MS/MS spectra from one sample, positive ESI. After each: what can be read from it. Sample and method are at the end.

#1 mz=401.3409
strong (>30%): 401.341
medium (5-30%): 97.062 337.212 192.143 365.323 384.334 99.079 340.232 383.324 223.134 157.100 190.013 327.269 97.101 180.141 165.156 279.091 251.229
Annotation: Ion formula probably C27H45O2+. It comes off at 9.9 min.

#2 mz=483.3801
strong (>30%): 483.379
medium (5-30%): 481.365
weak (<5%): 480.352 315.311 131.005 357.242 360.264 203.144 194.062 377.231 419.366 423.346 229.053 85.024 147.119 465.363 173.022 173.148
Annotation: Ion formula probably C30H52NaO3+. This scan alone may not settle the call. It comes off at 10.0 min.

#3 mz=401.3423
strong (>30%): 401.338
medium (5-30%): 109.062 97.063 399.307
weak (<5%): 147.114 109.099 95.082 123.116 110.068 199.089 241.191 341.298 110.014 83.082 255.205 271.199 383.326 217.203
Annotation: Ion formula probably C27H45O2+. It comes off at 9.9 min.

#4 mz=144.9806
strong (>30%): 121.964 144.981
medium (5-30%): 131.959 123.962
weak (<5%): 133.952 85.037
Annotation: Reads as inorganic or metal-containing ion. It comes off at 9.9 min.

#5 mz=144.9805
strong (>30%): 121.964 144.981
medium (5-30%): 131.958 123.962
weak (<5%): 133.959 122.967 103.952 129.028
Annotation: Reads as inorganic or metal-containing ion. It comes off at 9.9 min.

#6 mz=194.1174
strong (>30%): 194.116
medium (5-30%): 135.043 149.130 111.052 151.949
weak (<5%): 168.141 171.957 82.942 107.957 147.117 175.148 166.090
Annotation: Ion formula probably C11H16NO2+. It comes off at 9.9 min.

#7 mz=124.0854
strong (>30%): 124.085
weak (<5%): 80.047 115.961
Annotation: Reads as inorganic or metal-containing ion. This scan alone may not settle the call. It comes off at 9.8 min.

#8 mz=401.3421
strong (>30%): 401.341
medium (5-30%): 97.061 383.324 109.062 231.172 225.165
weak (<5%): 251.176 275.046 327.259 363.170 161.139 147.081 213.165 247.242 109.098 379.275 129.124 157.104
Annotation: Ion formula probably C27H45O2+. It comes off at 9.9 min.

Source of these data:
Organism: Mus musculus
Acquired on: maXis
Preparation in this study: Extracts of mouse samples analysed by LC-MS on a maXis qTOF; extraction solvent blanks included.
Sample: genotype: Iga knockout; model: MUP-uPA
Study: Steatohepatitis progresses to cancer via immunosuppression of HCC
Keywords: HCC, NAFLD, NASH
Repository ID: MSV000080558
